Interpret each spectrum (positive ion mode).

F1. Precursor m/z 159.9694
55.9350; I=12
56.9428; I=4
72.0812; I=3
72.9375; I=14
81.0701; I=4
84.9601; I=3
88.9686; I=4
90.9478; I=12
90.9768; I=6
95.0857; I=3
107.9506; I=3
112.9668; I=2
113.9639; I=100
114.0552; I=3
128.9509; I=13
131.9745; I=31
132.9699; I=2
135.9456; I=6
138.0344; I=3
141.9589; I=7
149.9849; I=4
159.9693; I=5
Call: Reads as inorganic or metal-containing ion. tR 141 s.

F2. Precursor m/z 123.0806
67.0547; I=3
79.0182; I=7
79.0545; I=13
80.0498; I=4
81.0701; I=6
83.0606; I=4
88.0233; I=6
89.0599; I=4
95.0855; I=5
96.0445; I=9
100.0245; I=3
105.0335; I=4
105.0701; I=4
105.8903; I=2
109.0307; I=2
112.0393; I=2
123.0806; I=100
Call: Ion C8H11O+, likely [M+H]+ of C8H10O; structure open. tR 141 s.

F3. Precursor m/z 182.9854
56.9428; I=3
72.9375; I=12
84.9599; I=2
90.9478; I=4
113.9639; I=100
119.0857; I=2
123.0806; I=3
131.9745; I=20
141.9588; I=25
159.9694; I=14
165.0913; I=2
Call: Reads as inorganic or metal-containing ion. tR 142 s.

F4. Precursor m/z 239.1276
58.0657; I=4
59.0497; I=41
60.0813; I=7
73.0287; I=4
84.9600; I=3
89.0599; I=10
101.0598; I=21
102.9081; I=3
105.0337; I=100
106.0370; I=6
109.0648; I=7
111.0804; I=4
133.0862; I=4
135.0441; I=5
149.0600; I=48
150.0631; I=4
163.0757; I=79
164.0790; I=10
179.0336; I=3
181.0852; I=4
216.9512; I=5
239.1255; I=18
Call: Ion C13H19O4+, likely [M+H]+ of C13H18O4; structure open. tR 145 s.
Peak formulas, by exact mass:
- 239.1255 precursor
- 163.0757 C10H11O2+ loss of C3H8O2
- 149.0600 C9H9O2+ loss of C4H10O2
- 135.0441 C8H7O2+
- 133.0862 C6H13O3+
- 111.0804 C7H11O+
- 109.0648 C7H9O+
- 105.0337 C7H5O+
- 101.0598 C5H9O2+
- 89.0599 C4H9O2+
- 59.0497 C3H7O+

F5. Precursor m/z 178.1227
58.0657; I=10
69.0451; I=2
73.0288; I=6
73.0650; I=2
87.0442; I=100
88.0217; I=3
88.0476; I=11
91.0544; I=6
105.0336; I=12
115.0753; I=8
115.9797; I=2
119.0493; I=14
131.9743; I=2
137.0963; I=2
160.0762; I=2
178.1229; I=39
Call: Ion formula probably C11H16NO+. Much of the strong signal is not assigned to this ion. tR 146 s.

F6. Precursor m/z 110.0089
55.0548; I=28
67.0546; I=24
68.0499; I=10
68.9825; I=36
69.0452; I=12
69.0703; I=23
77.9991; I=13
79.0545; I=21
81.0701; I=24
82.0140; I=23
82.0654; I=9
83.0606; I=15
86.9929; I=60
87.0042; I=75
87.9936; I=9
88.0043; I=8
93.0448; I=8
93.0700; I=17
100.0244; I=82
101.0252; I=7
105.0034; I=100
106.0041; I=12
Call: Reads as magnesium adduct ion (MgC3H4NO2+). tR 147 s.

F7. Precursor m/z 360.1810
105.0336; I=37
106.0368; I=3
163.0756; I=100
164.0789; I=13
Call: Tentatively Di(propylene glycol) dibenzoate, CC(COCC(C)OC(=O)c1ccccc1)OC(=O)c1ccccc1 (C20H22O5, [M+NH4]+). Class: Benzene and substituted derivatives. tR 148 s.
Peak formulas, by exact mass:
- 163.0756 C10H11O2+
- 105.0336 C7H5O+
Structure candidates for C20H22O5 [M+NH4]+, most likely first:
- Di(propylene glycol) dibenzoate, CC(COCC(C)OC(=O)c1ccccc1)OC(=O)c1ccccc1 63%
- 2-(2-benzoyloxypropoxy)propyl benzoate, CC(COC(=O)c1ccccc1)OCC(C)OC(=O)c1ccccc1 14%
- 2-(1-benzoyloxypropan-2-yloxy)propyl benzoate, CC(COC(=O)c1ccccc1)OC(C)COC(=O)c1ccccc1 6%
- 3-(3-benzoyloxypropoxy)propyl benzoate, O=C(OCCCOCCCOC(=O)c1ccccc1)c1ccccc1 4%
- something else 13%

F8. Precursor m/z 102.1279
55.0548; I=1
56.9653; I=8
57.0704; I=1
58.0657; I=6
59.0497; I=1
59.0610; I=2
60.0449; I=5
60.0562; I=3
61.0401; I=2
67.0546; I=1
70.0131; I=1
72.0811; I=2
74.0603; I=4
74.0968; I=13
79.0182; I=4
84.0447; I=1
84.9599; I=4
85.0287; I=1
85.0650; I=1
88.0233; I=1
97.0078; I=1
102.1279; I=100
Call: Ion C6H16N+, likely [M+H]+ of C6H15N; structure open. tR 149 s.

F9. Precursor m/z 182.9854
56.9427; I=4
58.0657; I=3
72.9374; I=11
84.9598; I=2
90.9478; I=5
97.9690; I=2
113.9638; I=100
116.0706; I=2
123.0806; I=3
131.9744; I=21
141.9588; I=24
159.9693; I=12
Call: Reads as inorganic or metal-containing ion. tR 152 s.

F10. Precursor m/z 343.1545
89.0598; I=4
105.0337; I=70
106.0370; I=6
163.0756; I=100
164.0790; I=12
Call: Tentatively Di(propylene glycol) dibenzoate, CC(COCC(C)OC(=O)c1ccccc1)OC(=O)c1ccccc1 (C20H22O5, [M+H]+). Class: Benzene and substituted derivatives. tR 155 s.
Peak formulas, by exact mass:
- 163.0756 C10H11O2+
- 105.0337 C7H5O+
Structure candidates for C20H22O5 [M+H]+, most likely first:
- Di(propylene glycol) dibenzoate, CC(COCC(C)OC(=O)c1ccccc1)OC(=O)c1ccccc1 61%
- 2-(2-benzoyloxypropoxy)propyl benzoate, CC(COC(=O)c1ccccc1)OCC(C)OC(=O)c1ccccc1 11%
- 3-(3-benzoyloxypropoxy)propyl benzoate, O=C(OCCCOCCCOC(=O)c1ccccc1)c1ccccc1 10%
- 2-(1-benzoyloxypropan-2-yloxy)propyl benzoate, CC(COC(=O)c1ccccc1)OC(C)COC(=O)c1ccccc1 9%
- something else 9%

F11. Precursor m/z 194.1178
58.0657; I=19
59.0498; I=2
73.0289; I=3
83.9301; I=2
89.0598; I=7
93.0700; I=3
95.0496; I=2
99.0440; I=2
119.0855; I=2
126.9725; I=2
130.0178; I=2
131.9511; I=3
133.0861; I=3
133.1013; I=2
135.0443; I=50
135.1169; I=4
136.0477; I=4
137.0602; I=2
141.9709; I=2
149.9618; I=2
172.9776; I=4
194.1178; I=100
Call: Ion formula probably C11H16NO2+. tR 155 s.
Peak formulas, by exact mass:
- 194.1178 precursor
- 137.0602 C8H9O2+ loss of C3H7N
- 135.1169 C10H15+ loss of CHNO2
- 135.0443 C8H7O2+ loss of C3H9N
- 119.0855 C9H11+ loss of C2H5NO2
- 93.0700 C7H9+
- 73.0289 C3H5O2+
- 58.0657 C3H8N+
Structure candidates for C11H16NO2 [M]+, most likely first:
- (3-carboxyphenyl)methyl-trimethylazanium, C[N+](C)(C)Cc1cccc(C(=O)O)c1 37%
- (4-carboxyphenyl)methyl-trimethylazanium, C[N+](C)(C)Cc1ccc(C(=O)O)cc1 5%
- something else 58%

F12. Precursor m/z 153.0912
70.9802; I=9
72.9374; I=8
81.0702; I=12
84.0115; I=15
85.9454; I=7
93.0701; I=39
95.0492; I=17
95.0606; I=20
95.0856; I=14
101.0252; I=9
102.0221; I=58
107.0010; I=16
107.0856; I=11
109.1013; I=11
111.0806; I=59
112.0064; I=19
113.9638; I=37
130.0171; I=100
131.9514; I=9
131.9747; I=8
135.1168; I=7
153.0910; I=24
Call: Ion C9H13O2+, likely [M+H]+ of C9H12O2; structure open. Much of the strong signal is not assigned to this ion. tR 157 s.

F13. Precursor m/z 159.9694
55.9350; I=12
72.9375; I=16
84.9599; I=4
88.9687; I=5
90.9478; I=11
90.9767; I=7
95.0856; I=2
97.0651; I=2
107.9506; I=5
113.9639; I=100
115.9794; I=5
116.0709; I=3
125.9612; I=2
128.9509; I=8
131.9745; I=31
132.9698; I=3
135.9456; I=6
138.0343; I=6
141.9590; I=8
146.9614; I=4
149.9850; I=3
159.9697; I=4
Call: Reads as inorganic or metal-containing ion. tR 158 s.

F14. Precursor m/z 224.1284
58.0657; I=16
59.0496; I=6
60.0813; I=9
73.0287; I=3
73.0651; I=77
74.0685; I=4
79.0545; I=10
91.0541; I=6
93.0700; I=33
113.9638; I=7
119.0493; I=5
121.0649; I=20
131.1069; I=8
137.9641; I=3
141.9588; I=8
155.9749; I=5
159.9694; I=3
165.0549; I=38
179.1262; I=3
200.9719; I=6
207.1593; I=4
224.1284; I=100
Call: The ion is C12H18NO3+. This scan alone may not settle the call. tR 159 s.
Peak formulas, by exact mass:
- 224.1284 precursor
- 165.0549 C9H9O3+ loss of C3H9N
- 131.1069 C7H15O2+ loss of C5H3NO
- 121.0649 C8H9O+
- 119.0493 C8H7O+
- 93.0700 C7H9+
- 91.0541 C7H7+
- 79.0545 C6H7+
- 73.0651 C4H9O+
- 60.0813 C3H10N+
- 59.0496 C3H7O+
- 58.0657 C3H8N+

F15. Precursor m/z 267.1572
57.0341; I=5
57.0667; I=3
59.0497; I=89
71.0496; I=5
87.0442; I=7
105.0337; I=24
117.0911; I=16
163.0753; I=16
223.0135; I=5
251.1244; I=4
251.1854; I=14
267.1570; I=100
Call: Ion C13H24NaO4+, likely [M+Na]+ of C13H24O4; structure open. This ion alone may not settle the call. tR 160 s.
Peak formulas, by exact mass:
- 267.1570 precursor
- 117.0911 C6H13O2+
- 105.0337 C7H5O+
- 87.0442 C4H7O2+
- 71.0496 C4H7O+
- 59.0497 C3H7O+
- 57.0341 C3H5O+

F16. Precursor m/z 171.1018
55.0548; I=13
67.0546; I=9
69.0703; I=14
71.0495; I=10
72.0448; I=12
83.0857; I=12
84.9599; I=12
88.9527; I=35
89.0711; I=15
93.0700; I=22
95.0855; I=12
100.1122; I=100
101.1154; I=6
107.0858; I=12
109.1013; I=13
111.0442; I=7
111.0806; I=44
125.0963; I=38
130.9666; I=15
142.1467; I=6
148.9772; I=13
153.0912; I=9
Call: Ion C9H15O3+, likely [M+H]+ of C9H14O3; structure open. Much of the strong signal is not assigned to this ion. tR 161 s.

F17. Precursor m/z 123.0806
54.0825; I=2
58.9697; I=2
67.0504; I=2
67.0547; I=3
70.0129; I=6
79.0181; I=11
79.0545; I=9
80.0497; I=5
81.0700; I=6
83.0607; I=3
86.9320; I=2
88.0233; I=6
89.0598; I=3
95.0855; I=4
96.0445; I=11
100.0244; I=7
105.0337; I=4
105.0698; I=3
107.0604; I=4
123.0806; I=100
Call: The ion is C8H11O+. Possibly formed in the source. tR 163 s.

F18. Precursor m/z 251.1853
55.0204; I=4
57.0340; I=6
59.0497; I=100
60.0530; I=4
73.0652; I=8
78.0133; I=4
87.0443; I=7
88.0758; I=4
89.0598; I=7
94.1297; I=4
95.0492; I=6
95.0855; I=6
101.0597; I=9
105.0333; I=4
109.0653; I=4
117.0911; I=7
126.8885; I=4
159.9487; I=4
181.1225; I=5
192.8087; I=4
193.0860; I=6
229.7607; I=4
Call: Ion C12H27O5+, likely [M+H]+ of C12H26O5; structure open. Class: Organooxygen compounds. tR 164 s.
Peak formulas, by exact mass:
- 181.1225 C11H17O2+ loss of CH10O3
- 117.0911 C6H13O2+
- 109.0653 C7H9O+
- 101.0597 C5H9O2+
- 95.0855 C7H11+
- 95.0492 C6H7O+
- 89.0598 C4H9O2+
- 87.0443 C4H7O2+
- 73.0652 C4H9O+
- 59.0497 C3H7O+
- 57.0340 C3H5O+
Structure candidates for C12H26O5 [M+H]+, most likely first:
- Tetrapropylene glycol, CC(O)COC(C)COC(C)COC(C)CO 44%
- CC(O)COC(C)COCC(C)OCC(C)O 5%
- something else 51%

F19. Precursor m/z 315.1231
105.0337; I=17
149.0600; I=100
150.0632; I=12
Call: [M+H]+ of C18H18O5, probably Diethylene glycol dibenzoate, O=C(OCCOCCOC(=O)c1ccccc1)c1ccccc1. tR 165 s.
Peak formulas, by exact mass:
- 149.0600 C9H9O2+ (piece *CCOC(=O)c1ccccc1)
- 105.0337 C7H5O+ benzoyl
Structure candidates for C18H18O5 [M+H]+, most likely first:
- Diethylene glycol dibenzoate, O=C(OCCOCCOC(=O)c1ccccc1)c1ccccc1 84%
- something else 16%

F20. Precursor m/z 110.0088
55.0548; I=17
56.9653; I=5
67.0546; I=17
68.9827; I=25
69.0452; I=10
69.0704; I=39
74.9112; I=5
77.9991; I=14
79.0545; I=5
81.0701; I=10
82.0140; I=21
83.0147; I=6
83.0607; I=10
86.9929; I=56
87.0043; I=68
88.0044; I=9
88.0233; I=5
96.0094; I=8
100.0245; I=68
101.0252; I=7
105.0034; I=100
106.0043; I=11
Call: Reads as magnesium adduct ion (MgC3H4NO2+). tR 167 s.

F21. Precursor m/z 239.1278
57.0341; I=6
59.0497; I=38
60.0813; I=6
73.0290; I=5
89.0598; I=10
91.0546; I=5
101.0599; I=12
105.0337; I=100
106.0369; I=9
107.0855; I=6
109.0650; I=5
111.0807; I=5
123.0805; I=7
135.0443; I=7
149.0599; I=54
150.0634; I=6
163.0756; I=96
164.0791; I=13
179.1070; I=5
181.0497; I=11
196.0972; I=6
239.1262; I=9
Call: Ion formula probably C13H19O4+. tR 168 s.
Peak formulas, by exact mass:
- 239.1262 precursor
- 181.0497 C9H9O4+ loss of C4H10
- 179.1070 C11H15O2+ loss of C2H4O2
- 163.0756 C10H11O2+ loss of C3H8O2
- 149.0599 C9H9O2+ loss of C4H10O2
- 135.0443 C8H7O2+
- 123.0805 C8H11O+
- 111.0807 C7H11O+
- 109.0650 C7H9O+
- 107.0855 C8H11+
- 105.0337 C7H5O+
- 101.0599 C5H9O2+
- 91.0546 C7H7+
- 89.0598 C4H9O2+
- 73.0290 C3H5O2+
- 59.0497 C3H7O+
- 57.0341 C3H5O+

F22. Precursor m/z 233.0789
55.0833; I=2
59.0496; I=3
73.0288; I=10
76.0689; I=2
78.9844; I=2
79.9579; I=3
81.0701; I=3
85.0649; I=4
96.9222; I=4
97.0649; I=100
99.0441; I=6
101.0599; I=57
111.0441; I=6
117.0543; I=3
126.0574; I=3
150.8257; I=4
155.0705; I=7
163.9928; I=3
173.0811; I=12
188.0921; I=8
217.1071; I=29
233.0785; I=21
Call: [M+Na]+ of C11H14O4, probably 2-(2-Hydroxyethoxy)ethyl benzoate, O=C(OCCOCCO)c1ccccc1. Class: Benzene and substituted derivatives. This ion alone may not settle the call. tR 172 s.
Peak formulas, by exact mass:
- 233.0785 precursor
- 173.0811 C8H13O4+ loss of C3HNa
- 155.0705 C8H11O3+ loss of C3H3NaO
- 111.0441 C6H7O2+
- 101.0599 C5H9O2+
- 99.0441 C5H7O2+
- 97.0649 C6H9O+
- 73.0288 C3H5O2+

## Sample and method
MS platform: Q Exactive
This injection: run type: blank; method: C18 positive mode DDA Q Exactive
Project: Maternal Infant Mouse Antibiotics
Keywords: antibiotics, milk
MassIVE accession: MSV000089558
